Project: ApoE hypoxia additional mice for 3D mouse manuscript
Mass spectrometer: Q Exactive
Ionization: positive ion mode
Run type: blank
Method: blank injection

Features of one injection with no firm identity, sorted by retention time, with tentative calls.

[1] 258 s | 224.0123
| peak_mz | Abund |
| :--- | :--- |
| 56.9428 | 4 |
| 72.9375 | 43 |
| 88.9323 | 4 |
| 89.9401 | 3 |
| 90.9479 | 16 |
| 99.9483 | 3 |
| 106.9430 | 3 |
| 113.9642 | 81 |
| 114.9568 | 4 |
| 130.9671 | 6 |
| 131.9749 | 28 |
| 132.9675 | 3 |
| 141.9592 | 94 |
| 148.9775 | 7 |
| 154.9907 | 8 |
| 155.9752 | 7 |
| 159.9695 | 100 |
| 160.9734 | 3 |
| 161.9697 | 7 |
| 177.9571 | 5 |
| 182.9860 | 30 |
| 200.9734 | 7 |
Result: Likely inorganic or metal-containing ion.

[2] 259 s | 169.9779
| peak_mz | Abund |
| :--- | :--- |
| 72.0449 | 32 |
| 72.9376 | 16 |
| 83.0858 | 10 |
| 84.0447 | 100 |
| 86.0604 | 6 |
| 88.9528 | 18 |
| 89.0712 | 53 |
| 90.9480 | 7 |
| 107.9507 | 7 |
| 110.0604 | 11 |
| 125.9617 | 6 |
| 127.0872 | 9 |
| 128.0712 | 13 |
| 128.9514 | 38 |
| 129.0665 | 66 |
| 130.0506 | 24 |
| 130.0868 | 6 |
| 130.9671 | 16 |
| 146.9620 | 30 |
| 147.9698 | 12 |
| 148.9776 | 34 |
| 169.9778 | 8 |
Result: Probably not a sample metabolite as such: iron adduct ion, FeC4H6N2O2+.

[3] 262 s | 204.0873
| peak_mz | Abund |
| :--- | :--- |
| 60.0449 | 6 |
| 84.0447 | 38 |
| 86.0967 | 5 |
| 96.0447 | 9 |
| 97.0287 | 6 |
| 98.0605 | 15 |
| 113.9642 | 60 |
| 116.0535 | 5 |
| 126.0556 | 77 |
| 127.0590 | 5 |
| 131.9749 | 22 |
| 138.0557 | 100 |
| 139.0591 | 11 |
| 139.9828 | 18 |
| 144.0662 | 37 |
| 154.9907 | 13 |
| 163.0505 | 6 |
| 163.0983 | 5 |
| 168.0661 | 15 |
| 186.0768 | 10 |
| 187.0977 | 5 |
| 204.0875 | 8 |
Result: [M+H-H2O]+ of C8H15NO6; a weak lead is N-acetylglucosamine, CC(=O)NC1C(O)OC(CO)C(O)C1O or something close to it. Class: Organooxygen compounds.
Structure candidates for C8H15NO6 [M+H-H2O]+, most likely first: N-acetylglucosamine, CC(=O)NC1C(O)OC(CO)C(O)C1O, p=50% | N-Acetyl-D-Mannosamine, CC(=O)NC(C=O)C(O)C(O)C(O)CO, p=5% | other, p=45%

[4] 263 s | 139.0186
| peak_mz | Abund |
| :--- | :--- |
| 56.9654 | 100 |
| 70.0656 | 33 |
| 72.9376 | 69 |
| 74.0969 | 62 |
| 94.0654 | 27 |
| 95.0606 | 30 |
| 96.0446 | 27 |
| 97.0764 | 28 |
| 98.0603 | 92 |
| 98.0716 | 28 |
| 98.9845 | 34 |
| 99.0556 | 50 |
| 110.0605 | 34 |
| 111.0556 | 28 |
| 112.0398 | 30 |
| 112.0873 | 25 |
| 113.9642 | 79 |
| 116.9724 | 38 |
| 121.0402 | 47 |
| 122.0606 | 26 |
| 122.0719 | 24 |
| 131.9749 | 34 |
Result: Not annotated.

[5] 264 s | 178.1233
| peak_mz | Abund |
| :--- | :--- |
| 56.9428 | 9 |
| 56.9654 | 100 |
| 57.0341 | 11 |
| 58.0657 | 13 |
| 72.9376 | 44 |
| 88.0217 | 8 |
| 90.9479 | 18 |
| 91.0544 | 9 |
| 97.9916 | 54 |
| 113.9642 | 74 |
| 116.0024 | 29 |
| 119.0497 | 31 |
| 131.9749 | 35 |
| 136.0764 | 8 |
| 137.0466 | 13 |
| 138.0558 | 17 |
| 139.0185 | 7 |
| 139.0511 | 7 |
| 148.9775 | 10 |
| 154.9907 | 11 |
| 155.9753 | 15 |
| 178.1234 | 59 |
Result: Best ion formula, uncertain: C11H16NO+. The call may need more than this one scan. Much of the strong signal is not assigned to this ion.

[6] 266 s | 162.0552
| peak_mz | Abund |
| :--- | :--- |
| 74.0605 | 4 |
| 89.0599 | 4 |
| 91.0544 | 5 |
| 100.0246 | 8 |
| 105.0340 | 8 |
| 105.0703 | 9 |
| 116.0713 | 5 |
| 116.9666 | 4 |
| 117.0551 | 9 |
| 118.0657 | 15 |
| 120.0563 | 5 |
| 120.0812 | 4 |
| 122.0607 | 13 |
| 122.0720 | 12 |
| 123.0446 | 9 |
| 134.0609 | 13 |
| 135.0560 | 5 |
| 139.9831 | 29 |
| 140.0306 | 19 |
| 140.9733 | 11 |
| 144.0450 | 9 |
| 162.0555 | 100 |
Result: Best ion formula, uncertain: C9H8NO2+.

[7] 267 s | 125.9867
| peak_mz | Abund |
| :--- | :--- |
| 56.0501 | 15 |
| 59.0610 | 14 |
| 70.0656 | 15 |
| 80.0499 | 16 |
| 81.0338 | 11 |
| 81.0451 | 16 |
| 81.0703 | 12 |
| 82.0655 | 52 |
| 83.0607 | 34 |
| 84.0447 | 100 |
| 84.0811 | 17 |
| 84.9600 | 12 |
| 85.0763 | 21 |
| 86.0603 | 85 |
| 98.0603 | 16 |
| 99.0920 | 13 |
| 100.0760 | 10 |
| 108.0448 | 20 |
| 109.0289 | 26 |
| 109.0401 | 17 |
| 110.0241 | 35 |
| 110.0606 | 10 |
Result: Not annotated.

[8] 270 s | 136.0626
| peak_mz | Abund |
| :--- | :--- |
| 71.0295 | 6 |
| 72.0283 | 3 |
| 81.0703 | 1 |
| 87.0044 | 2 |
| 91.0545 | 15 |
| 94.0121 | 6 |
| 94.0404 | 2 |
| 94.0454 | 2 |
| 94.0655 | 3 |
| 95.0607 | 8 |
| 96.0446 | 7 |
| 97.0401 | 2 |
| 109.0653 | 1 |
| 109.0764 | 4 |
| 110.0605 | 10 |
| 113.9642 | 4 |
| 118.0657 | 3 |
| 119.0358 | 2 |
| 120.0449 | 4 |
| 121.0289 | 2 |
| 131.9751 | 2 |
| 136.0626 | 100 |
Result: Best ion formula, uncertain: C5H6N5+.
